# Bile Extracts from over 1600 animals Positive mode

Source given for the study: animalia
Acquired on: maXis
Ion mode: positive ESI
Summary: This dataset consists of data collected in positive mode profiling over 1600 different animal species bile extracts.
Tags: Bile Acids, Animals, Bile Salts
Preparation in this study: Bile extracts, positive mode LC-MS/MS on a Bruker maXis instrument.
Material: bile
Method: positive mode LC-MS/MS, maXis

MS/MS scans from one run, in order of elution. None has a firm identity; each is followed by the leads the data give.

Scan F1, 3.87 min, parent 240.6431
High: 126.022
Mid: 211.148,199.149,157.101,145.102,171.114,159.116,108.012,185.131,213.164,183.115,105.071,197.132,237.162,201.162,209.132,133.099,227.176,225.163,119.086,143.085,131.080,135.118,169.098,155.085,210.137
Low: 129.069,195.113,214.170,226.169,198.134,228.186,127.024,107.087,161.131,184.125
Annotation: Unknown.

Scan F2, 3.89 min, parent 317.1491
High: 257.128 [C15H17N2O2+],229.134 [C14H17N2O+]
Mid: 258.128,230.135,212.107 [C14H14NO+]
Low: 173.072 [C10H9N2O+],201.139 [C13H17N2+],214.118,228.091,242.103,285.126 [C16H17N2O3+]
Annotation: Ion C17H21N2O4+, likely [M+H]+ of C17H20N2O4; structure open.

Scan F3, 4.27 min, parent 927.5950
High: 446.288 [C26H40NO5+],428.278 [C26H38NO4+],464.299,335.235
Mid: 410.267 [C26H36NO3+],447.292,429.281,465.302,353.246,411.270,336.239
Low: 448.295,371.258 [C24H35O3+]
Annotation: Ion formula probably C52H83N2O12+. Likely class: Steroids and steroid derivatives.

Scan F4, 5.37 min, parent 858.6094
High: 414.298 [C26H40NO3+]
Mid: 415.302,432.309 [C26H42NO4+],412.283 [C26H38NO3+],450.320 [C26H44NO5+],339.268 [C24H35O+],430.293 [C26H40NO4+]
Low: 433.312,413.286,428.315 [C27H42NO3+],416.308,337.254
Annotation: Ion formula probably C50H84NO10+. Another ion of the same compound would help confirm this.

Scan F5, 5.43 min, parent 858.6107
High: 414.298 [C26H40NO3+],412.283 [C26H38NO3+]
Mid: 415.303,432.309 [C26H42NO4+],450.319,413.287,430.295 [C26H40NO4+],337.251 [C24H33O+],339.267 [C24H35O+]
Low: 431.298 [C23H43O7+],355.261 [C24H35O2+],433.314,416.305,373.272 [C24H37O3+],451.324
Annotation: Ion formula probably C50H84NO10+. Another ion of the same compound would help confirm this.

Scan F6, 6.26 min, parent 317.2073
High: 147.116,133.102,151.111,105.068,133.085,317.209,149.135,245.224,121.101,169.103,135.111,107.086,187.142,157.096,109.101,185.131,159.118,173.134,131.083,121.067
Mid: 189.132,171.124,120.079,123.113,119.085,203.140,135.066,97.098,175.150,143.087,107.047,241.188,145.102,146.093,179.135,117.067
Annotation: By mass alone: 135.111 C5H15N2O2+, 121.101 C9H13+, 107.086 C8H11+.

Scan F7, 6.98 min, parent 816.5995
High: 355.261 [C24H35O2+]
Mid: 356.265,373.272 [C24H37O3+],727.531 [C48H71O5+],745.541 [C48H73O6+]
Low: 728.533,709.521 [C41H73O9+],763.551 [C48H75O7+],337.250 [C24H33O+],746.542,374.277,184.074 [C12H10NO+],357.269
Annotation: Ion C48H82NO9+, likely [M+NH4]+ of C48H78O9; structure open.
Structure candidates for C48H78O9 [M+NH4]+, most likely first: CC(CCC(=O)OC1CCC2(C)C(C1)CC(O)C1C2CC(O)C2(C)C(C(C)CCC(=O)O)CCC12)C1CCC2C3C(O)CC4CC(O)CCC4(C)C3CC(O)C12C (0.45); CC(CCC(=O)OC(=O)CCC(C)C1CCC2C3C(O)CC4CC(O)CCC4(C)C3CC(O)C12C)C1CCC2C3C(O)CC4CC(O)CCC4(C)C3CC(O)C12C (0.09); CC(CCC(=O)O)C1CCC2C3C(O)CC4CCCC(C5CC(O)CC6CC(O)C7C8CCC(C(C)CCC(=O)O)C8(C)C(O)CC7C65C)C4(C)C3CC(O)C12C (0.06); not listed (0.40)

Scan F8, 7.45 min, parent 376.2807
High: 109.076,110.058,376.284 [C21H39NNaO3+ (precursor)],107.085
Mid: 274.255 [C19H32N+],135.115,150.139,357.305,356.264,374.308,374.282,358.332,95.082,215.177,223.165 [C12H24NaO2+],110.100,136.124,139.049,228.181,199.154,159.118 [C12H15+],147.119,105.070 [C8H9+],149.132 [C11H17+],189.159,121.098,260.198 [C15H27NNaO+],374.388,331.262 [C20H36NaO2+],355.263,175.093,227.143
Low: 256.218,277.072,374.218,177.165 [C13H21+]
Annotation: Ion formula probably C21H39NNaO3+. Another ion of the same compound would help confirm this.

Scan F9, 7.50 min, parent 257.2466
High: 95.086 [C7H11+],103.075 [C5H11O2+],135.110,149.132,97.068,109.101 [C8H13+],121.103 [C9H13+]
Mid: 97.100 [C7H13+],102.089,121.087,125.096 [C8H13O+],107.086 [C8H11+],117.080,107.073,150.137,201.187,98.063,156.060,116.106,187.162,158.155,153.147,210.231,219.134
Annotation: Ion C16H33O2+, likely [M+H]+ of C16H32O2; structure open. Likely class: Fatty Acyls.

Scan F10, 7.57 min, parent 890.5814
High: 462.266
Mid: 463.270,337.251 [C24H33O+],464.274
Low: 480.276,338.256,319.242,339.264 [C24H35O+],357.278
Annotation: Tentatively CC(CCC(=O)OC1CCC2(C)C(C1)CC(O)C1C2CC(O)C2(C)C(C(C)CCC(=O)NCCS(=O)(=O)O)CCC12)C1CCC2C3C(O)CC4CC(O)CCC4(C)C3CCC12C or a related isomer (C50H83NO10S, [M+H]+).

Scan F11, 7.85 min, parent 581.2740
High: 581.276 [C34H37N4O5+ (precursor)]
Mid: 550.251,298.309,553.280 [C33H37N4O4+],551.250
Low: 299.312,554.274,549.253 [C33H33N4O4+],301.178,493.230,494.264,521.212 [C31H29N4O4+],552.276,550.161,463.237,505.255 [C32H33N4O2+],522.236 [C32H32N3O4+],435.260,507.244,477.260,579.434,479.245 [C30H31N4O2+],537.284 [C33H37N4O3+],526.253 [C33H36NO5+],480.250,521.261,503.251 [C30H35N2O5+],300.171,477.229 [C30H29N4O2+],494.227,578.495,493.158,578.369,553.177,478.289 [C32H36N3O+],491.245 [C31H31N4O2+]
Annotation: Ion C34H37N4O5+, likely [M+H]+ of C34H36N4O5; structure open. Likely class: Tetrapyrroles and derivatives. This scan alone may not settle the call.
Structure candidates for C34H36N4O5 [M+H]+, most likely first: C=CC1=C(C)c2cc3nc(c4c5[nH]c(cc6[nH]c(cc1n2)C(C)C6CC)c(C)c5C(=O)OC4=O)C(CCC(=O)OC)C3C (0.21); C=Cc1c2[nH]c(c1C)C=C1NC(=C3CC(=O)OC(=O)c4c3[nH]c(c4C)C=c3[nH]c(c(C)c3CC)=C2)C(CCC(=O)O)C1C (0.09); C=Cc1c2[nH]c(c1C)C=C1NC(=C3c4[nH]c(c(C)c4C(=O)C3C(=O)O)C=c3[nH]c(c(C)c3CC)=C2)C(CCC(=O)O)C1C (0.03); not listed (0.67)

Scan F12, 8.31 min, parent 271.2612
High: 271.262 [C17H35O2+ (precursor)]
Mid: 103.075 [C5H11O2+],117.090 [C6H13O2+],107.088,121.101 [C9H13+],131.105 [C7H15O2+],145.124 [C8H17O2+],97.103 [C7H13+],135.118 [C10H15+],187.169 [C11H23O2+]
Low: 159.141,95.081,163.139,102.995,97.065 [C6H9O+],98.061,237.215,164.153,125.093,105.068,269.141,102.089,231.151,104.079,123.089,111.062,146.116,109.104,139.150
Annotation: Likely Methyl hexadecanoate, CCCCCCCCCCCCCCCC(=O)OC or a close isomer (C17H34O2, [M+H]+). Likely class: Fatty Acyls.
Structure candidates for C17H34O2 [M+H]+, most likely first: Methyl hexadecanoate, CCCCCCCCCCCCCCCC(=O)OC (0.38); not listed (0.62)

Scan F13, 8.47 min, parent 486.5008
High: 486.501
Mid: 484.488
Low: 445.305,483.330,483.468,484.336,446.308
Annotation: Candidate ion formulas, none certain: C34H64N+ (score 0.47, explains 43%).

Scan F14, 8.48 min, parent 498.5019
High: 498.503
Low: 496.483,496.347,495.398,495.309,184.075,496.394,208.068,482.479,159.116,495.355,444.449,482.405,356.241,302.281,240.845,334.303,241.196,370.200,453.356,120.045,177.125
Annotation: Candidate ion formulas, none certain: C35H64N+ (score 0.19, explains 30%).

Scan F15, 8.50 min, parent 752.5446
High: 752.542 [C44H75NNaO7+ (precursor)],470.286
Mid: 471.289,184.073 [C10H11NNaO+]
Low: 472.294,389.300
Annotation: Ion C44H75NNaO7+, likely [M+Na]+ of C44H75NO7; structure open.
Structure candidates for C44H75NO7 [M+Na]+, most likely first: CCCCCCCCC=CCCCCCCCC(=O)OC1CCC2(C)C(C1)CC(O)C1C2CC(O)C2(C)C(C(C)CCC(=O)NCC(=O)O)CCC12 (in silico) (0.14); CCCCCCCCC=CCCCCCCCC(=O)OC1CC2CC(O)CCC2(C)C2CC(O)C3(C)C(C(C)CCC(=O)NCC(=O)O)CCC3C12 (in silico) (0.05); not listed (0.81)
